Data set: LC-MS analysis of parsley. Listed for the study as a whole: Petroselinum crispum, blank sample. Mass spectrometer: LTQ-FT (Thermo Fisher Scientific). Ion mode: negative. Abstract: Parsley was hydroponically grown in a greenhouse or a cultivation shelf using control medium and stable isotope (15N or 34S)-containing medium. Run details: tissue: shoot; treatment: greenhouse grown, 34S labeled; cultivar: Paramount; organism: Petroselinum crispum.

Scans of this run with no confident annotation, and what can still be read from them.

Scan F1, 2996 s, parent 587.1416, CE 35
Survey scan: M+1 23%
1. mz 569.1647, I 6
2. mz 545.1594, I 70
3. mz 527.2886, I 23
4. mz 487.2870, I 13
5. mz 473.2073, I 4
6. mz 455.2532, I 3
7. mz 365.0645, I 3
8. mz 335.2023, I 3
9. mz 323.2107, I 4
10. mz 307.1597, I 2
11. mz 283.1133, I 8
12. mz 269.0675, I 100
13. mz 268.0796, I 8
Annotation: The ion is C28H27O14-. This ion alone may not settle the call. Some main peaks are unassigned, so the spectrum may be mixed.

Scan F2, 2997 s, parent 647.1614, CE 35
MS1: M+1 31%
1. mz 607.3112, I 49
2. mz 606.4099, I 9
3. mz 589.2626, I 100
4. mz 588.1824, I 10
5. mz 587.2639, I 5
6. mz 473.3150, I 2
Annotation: The ion is C30H31O16-. A better scan would help confirm this. Some main peaks are unassigned, so the spectrum may be mixed.

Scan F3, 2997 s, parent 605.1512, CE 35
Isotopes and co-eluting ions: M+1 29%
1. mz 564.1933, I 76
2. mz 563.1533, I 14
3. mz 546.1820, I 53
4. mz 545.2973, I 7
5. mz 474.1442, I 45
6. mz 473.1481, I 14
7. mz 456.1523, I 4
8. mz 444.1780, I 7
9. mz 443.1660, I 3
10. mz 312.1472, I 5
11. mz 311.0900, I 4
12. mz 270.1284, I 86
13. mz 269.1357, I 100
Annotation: The ion is C28H29O15-. A better scan would help confirm this.

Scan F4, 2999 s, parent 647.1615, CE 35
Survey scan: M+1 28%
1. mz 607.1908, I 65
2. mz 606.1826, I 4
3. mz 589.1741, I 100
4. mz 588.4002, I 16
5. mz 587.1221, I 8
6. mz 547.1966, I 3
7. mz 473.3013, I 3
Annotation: The ion is C30H31O16-. A better scan would help confirm this. Some main peaks are unassigned, so the spectrum may be mixed.

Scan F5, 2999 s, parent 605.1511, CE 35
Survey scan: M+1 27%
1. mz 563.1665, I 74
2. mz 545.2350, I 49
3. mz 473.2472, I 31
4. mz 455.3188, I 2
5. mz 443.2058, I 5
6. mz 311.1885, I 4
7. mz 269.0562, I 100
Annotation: The ion is C28H29O15-. A better scan would help confirm this. Some main peaks are unassigned, so the spectrum may be mixed.

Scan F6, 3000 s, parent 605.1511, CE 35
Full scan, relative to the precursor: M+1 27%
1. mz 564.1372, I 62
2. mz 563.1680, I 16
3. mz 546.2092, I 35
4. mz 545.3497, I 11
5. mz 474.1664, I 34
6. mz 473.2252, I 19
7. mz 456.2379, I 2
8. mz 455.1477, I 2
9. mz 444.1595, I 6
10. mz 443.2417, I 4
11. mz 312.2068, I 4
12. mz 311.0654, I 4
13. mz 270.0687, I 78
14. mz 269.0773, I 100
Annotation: The ion is C28H29O15-. A better scan would help confirm this. Some main peaks are unassigned, so the spectrum may be mixed.

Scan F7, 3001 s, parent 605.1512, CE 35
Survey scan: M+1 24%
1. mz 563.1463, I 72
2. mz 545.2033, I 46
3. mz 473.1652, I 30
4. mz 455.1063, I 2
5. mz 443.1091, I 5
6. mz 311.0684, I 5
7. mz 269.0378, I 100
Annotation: The ion is C28H29O15-. A better scan would help confirm this. Some main peaks are unassigned, so the spectrum may be mixed.

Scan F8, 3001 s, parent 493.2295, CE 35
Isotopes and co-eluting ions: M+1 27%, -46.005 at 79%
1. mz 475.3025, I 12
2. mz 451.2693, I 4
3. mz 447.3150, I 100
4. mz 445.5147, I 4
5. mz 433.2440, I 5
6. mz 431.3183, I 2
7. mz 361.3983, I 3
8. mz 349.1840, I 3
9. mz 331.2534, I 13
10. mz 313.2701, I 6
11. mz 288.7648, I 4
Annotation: Ion formula probably C22H37O12-. A better scan would help confirm this. Some main peaks are unassigned, so the spectrum may be mixed.

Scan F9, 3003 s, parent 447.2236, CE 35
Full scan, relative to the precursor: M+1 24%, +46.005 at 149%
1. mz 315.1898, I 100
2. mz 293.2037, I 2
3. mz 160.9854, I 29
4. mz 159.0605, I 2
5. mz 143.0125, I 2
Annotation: Ion formula probably C21H35O10-. This ion alone may not settle the call. Some main peaks are unassigned, so the spectrum may be mixed.

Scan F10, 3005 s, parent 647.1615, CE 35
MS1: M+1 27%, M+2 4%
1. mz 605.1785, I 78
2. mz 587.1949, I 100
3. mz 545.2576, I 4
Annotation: The ion is C30H31O16-. A better scan would help confirm this. Some main peaks are unassigned, so the spectrum may be mixed.

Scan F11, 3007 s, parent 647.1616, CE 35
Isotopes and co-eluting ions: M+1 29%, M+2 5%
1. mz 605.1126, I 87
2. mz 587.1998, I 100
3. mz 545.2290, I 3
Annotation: The ion is C30H31O16-. A better scan would help confirm this. Some main peaks are unassigned, so the spectrum may be mixed.

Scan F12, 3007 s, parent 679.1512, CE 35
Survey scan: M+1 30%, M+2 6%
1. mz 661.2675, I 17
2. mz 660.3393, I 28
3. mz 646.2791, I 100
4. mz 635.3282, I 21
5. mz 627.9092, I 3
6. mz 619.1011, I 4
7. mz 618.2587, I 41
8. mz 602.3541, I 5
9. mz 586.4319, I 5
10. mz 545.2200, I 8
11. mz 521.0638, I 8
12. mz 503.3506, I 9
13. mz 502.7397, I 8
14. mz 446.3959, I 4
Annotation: Ion formula probably C30H31O18-. Some main peaks are unassigned, so the spectrum may be mixed.

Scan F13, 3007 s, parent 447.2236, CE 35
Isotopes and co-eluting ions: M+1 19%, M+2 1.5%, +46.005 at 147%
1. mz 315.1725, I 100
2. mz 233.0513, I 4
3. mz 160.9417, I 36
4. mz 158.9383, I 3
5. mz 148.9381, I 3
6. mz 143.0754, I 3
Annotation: Ion formula probably C21H35O10-. This ion alone may not settle the call. Some main peaks are unassigned, so the spectrum may be mixed.

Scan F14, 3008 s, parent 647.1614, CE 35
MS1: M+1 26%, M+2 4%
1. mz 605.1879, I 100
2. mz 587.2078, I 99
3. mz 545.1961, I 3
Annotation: The ion is C30H31O16-. A better scan would help confirm this. Some main peaks are unassigned, so the spectrum may be mixed.

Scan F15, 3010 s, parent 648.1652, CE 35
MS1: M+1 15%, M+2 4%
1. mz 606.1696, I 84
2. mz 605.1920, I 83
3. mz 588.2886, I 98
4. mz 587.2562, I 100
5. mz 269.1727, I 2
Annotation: The ion is C30H31O16-. What was isolated is the M+1 isotope of that ion.

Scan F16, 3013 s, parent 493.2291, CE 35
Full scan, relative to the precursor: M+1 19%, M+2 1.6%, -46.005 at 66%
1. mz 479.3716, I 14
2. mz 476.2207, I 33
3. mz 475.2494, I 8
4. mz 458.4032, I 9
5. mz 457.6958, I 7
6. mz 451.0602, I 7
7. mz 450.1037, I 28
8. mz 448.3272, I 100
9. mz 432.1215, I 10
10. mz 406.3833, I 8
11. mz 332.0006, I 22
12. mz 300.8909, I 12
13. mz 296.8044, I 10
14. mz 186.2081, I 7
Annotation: Ion formula probably C22H37O12-. Some main peaks are unassigned, so the spectrum may be mixed.

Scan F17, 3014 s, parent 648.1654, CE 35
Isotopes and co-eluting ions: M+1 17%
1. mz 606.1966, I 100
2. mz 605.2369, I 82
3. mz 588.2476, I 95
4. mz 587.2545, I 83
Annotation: Ion formula probably C30H31O16-. What was isolated is the M+1 isotope of that ion.

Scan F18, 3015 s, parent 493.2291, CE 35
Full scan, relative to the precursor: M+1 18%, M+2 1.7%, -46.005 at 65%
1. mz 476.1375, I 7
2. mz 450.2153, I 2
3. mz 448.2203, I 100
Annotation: Ion formula probably C22H37O12-. A better scan would help confirm this. Some main peaks are unassigned, so the spectrum may be mixed.

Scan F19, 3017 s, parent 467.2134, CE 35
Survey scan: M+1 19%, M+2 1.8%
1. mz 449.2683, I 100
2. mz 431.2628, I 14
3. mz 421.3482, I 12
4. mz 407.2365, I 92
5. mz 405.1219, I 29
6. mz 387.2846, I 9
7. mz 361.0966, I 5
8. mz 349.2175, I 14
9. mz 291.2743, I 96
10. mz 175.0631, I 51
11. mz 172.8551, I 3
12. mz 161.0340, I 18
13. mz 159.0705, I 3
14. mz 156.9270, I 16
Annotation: Ion formula probably C20H35O12-. A better scan would help confirm this. Some main peaks are unassigned, so the spectrum may be mixed.

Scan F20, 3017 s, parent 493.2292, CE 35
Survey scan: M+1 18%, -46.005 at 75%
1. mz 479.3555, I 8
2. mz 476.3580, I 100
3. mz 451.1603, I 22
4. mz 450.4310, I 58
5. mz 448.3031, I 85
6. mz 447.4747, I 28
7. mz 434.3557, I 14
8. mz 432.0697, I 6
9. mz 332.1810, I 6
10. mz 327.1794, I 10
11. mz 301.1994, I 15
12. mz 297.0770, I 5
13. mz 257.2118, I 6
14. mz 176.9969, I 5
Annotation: The ion is C22H37O12-. This ion alone may not settle the call. Some main peaks are unassigned, so the spectrum may be mixed.

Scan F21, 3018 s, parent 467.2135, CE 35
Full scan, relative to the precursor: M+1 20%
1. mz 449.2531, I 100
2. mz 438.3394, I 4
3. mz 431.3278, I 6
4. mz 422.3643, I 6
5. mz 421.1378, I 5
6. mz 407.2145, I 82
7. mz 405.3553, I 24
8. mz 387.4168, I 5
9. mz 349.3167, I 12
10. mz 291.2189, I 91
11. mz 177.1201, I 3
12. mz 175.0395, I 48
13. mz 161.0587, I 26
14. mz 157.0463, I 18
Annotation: Ion formula probably C20H35O12-. A better scan would help confirm this.

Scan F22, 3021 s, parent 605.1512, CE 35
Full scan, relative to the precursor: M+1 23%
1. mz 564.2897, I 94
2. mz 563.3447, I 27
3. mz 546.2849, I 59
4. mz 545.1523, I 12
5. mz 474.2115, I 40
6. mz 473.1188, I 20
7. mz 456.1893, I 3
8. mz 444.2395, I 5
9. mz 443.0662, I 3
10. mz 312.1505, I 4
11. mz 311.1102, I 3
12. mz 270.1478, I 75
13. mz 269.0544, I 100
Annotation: The ion is C28H29O15-. A better scan would help confirm this. Some main peaks are unassigned, so the spectrum may be mixed.

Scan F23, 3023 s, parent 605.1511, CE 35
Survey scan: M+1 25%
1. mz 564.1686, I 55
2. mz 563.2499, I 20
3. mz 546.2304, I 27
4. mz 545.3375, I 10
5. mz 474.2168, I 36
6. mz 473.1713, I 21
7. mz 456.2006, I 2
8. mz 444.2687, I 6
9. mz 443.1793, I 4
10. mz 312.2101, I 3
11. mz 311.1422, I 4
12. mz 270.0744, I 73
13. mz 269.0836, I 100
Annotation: The ion is C28H29O15-. A better scan would help confirm this.

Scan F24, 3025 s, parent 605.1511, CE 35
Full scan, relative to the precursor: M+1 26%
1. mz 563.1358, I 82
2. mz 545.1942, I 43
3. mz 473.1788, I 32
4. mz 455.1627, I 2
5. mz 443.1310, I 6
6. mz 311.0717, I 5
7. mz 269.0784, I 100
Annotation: The ion is C28H29O15-. A better scan would help confirm this. Some main peaks are unassigned, so the spectrum may be mixed.

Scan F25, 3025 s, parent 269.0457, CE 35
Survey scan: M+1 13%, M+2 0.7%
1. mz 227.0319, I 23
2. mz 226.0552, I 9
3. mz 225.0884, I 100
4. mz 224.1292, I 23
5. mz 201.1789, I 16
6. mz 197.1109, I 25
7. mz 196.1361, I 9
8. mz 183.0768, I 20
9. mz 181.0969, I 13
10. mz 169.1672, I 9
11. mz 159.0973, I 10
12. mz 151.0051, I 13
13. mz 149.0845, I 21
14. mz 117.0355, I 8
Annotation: Ion formula probably C15H9O5-.

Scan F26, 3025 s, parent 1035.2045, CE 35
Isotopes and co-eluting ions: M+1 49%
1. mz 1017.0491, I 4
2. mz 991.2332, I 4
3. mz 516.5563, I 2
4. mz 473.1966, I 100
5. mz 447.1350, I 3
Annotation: Ion formula probably C48H43O26-.

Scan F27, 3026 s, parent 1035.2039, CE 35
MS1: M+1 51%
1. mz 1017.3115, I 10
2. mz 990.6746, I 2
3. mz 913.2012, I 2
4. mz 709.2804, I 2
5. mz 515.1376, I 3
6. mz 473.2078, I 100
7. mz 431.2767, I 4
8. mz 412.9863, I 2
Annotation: Ion formula probably C48H43O26-. A better scan would help confirm this.

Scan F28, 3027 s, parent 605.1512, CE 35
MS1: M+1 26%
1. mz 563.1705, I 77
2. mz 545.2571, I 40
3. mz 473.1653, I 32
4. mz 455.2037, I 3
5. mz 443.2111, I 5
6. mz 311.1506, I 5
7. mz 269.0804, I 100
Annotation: The ion is C28H29O15-. A better scan would help confirm this. Some main peaks are unassigned, so the spectrum may be mixed.

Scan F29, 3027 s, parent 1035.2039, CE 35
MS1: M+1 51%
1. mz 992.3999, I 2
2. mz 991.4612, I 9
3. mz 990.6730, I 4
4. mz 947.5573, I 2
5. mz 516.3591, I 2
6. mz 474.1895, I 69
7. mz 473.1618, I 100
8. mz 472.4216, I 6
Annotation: Ion formula probably C48H43O26-.
